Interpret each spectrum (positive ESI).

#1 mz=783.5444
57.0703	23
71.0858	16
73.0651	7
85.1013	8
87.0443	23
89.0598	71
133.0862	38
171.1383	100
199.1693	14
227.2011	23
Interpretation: Low-mass fragments fit 171.1383 C10H19O2+, 89.0598 C4H9O2+, 87.0443 C4H7O2+, 85.1013 C6H13+, 73.0651 C4H9O+, 71.0858 C5H11+, 57.0703 C4H9+. Possible markers: 89.0598 (polyethylene glycol unit). Elutes at 490 s.

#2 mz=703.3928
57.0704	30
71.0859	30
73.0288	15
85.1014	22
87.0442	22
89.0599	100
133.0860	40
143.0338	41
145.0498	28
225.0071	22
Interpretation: Low-mass fragments fit 145.0498 C6H9O4+, 89.0599 C4H9O2+, 87.0442 C4H7O2+, 85.1014 C6H13+, 73.0288 C3H5O2+, 71.0859 C5H11+, 57.0704 C4H9+. Possible markers: 89.0599 (polyethylene glycol unit). Elutes at 451 s.

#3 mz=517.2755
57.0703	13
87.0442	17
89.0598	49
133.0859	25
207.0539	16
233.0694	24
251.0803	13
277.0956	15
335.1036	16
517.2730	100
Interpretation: Low-mass fragments fit 89.0598 C4H9O2+, 87.0442 C4H7O2+, 57.0703 C4H9+. Possible markers: 89.0598 (polyethylene glycol unit). Elutes at 409 s.

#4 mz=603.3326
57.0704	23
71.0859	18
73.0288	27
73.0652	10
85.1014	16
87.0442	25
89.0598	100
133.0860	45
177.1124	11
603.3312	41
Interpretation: Formula candidates: C25H51N2O14+ (score 0.19, explains 87%). Low-mass fragments fit 89.0598 C4H9O2+, 87.0442 C4H7O2+, 85.1014 C6H13+, 73.0652 C4H9O+, 73.0288 C3H5O2+, 71.0859 C5H11+, 57.0704 C4H9+. Possible markers: 89.0598 (polyethylene glycol unit). Elutes at 409 s.

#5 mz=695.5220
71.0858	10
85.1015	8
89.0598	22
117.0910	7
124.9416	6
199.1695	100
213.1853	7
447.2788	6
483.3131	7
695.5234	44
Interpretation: Formula candidates: C44H71O6+ (score 0.11, explains 76%). Low-mass fragments fit 117.0910 C6H13O2+, 89.0598 C4H9O2+, 85.1015 C6H13+, 71.0858 C5H11+. Possible markers: 89.0598 (polyethylene glycol unit). Elutes at 564 s.

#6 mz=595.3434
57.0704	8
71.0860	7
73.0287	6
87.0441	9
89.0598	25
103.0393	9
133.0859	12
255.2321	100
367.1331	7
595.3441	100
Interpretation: Low-mass fragments fit 103.0393 C4H7O3+, 89.0598 C4H9O2+, 87.0441 C4H7O2+, 73.0287 C3H5O2+, 71.0860 C5H11+, 57.0704 C4H9+. Possible markers: 89.0598 (polyethylene glycol unit). Elutes at 450 s.

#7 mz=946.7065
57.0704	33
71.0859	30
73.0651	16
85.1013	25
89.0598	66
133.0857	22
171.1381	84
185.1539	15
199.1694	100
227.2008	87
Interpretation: Low-mass fragments fit 171.1381 C10H19O2+, 89.0598 C4H9O2+, 85.1013 C6H13+, 73.0651 C4H9O+, 71.0859 C5H11+, 57.0704 C4H9+. Possible markers: 89.0598 (polyethylene glycol unit). Elutes at 537 s.

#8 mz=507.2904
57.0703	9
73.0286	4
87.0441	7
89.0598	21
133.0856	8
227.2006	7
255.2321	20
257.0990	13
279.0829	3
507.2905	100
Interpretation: Low-mass fragments fit 89.0598 C4H9O2+, 87.0441 C4H7O2+, 73.0286 C3H5O2+, 57.0703 C4H9+. Possible markers: 89.0598 (polyethylene glycol unit). Elutes at 453 s.

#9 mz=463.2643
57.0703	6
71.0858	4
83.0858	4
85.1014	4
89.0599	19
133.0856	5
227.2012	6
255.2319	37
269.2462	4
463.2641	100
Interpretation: Formula candidates: C21H39N2O9+ (score 0.48, explains 84%). Low-mass fragments fit 89.0599 C4H9O2+, 85.1014 C6H13+, 83.0858 C6H11+, 71.0858 C5H11+, 57.0703 C4H9+. Possible markers: 89.0599 (polyethylene glycol unit). Elutes at 454 s.

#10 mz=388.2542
89.0599	100	C4H9O2+
91.9310	5
125.0963	3
133.0860	64
177.1123	19
221.1393	4
247.1252	3
262.7316	3
371.2300	16
Interpretation: [M+NH4]+ of C16H34O9, probably Octaethylene glycol, OCCOCCOCCOCCOCCOCCOCCOCCO. Likely class: Organooxygen compounds. (p = 0.90). Elutes at 563 s.
Chance of each structure for C16H34O9 [M+NH4]+: Octaethylene glycol, OCCOCCOCCOCCOCCOCCOCCOCCO 0.90; something else 0.10

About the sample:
Source: Homo sapiens
MS platform: Q Exactive
Swab type: S1
Extract: 100% water
Method: C18 RP-UHPLC Q Exactive positive
Material: feces
Data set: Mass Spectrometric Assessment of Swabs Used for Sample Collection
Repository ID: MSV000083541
